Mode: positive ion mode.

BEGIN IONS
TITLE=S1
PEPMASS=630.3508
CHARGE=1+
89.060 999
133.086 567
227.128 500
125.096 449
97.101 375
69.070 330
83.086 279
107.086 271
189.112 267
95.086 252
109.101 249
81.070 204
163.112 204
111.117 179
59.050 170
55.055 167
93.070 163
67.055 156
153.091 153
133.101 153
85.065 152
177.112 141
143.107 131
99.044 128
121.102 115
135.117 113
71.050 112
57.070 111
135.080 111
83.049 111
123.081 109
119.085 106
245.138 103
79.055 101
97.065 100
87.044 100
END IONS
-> Candidate ion formulas, none certain: C31H52NO12+ (100% of fragment height). Low-mass fragments fit 143.107 C8H15O2+, 135.117 C10H15+, 133.101 C10H13+, 121.102 C9H13+, 119.085 C9H11+, 111.117 C8H15+, 109.101 C8H13+, 107.086 C8H11+, 97.101 C7H13+, 95.086 C7H11+, 93.070 C7H9+, 89.060 C4H9O2+, 87.044 C4H7O2+, 83.086 C6H11+, 81.070 C6H9+, 79.055 C6H7+, 71.050 C4H7O+, 69.070 C5H9+, 67.055 C5H7+, 59.050 C3H7O+, 57.070 C4H9+, 55.055 C4H7+. Often a marker: 89.060 (polyethylene glycol unit); isomers are possible. Retention 217 s.

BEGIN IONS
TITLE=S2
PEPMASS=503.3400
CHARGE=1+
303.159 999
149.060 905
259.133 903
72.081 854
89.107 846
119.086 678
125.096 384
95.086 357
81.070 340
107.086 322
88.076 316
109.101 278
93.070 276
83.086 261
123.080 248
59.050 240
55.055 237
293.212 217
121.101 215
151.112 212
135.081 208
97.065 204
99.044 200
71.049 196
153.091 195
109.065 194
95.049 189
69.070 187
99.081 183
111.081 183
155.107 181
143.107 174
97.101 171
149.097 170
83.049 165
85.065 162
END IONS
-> Low-mass fragments fit 149.097 C10H13O+, 135.081 C9H11O+, 121.101 C9H13+, 119.086 C9H11+, 109.101 C8H13+, 107.086 C8H11+, 97.101 C7H13+, 95.086 C7H11+, 93.070 C7H9+, 89.107 C4H13N2+, 88.076 C4H10NO+, 83.086 C6H11+, 81.070 C6H9+, 72.081 C4H10N+, 71.049 C4H7O+, 69.070 C5H9+, 59.050 C3H7O+, 55.055 C4H7+. Retention 217 s.

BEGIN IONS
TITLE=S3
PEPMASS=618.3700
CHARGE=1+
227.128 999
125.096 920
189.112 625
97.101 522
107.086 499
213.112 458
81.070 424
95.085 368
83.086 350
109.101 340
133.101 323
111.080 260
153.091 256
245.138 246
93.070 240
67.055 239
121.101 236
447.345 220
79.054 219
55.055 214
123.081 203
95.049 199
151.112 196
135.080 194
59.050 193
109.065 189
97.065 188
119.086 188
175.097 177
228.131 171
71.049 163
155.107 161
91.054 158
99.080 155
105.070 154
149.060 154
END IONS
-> Candidate ion formulas, none certain: C27H56NO14+ (96% of fragment height). Low-mass fragments fit 133.101 C10H13+, 121.101 C9H13+, 119.086 C9H11+, 109.101 C8H13+, 107.086 C8H11+, 105.070 C8H9+, 97.101 C7H13+, 95.085 C7H11+, 93.070 C7H9+, 91.054 C7H7+, 83.086 C6H11+, 81.070 C6H9+, 79.054 C6H7+, 71.049 C4H7O+, 67.055 C5H7+, 59.050 C3H7O+, 55.055 C4H7+. Often a marker: 91.054 (benzyl or tropylium); isomers are possible. Retention 227 s.

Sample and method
Source: Homo sapiens
Mass spectrometer: Q Exactive
Sample: material: arm skin swab; extract: ethanol-water (9:1); method: C18 reverse phase, positive ESI, Q Exactive; time: day 1
Repository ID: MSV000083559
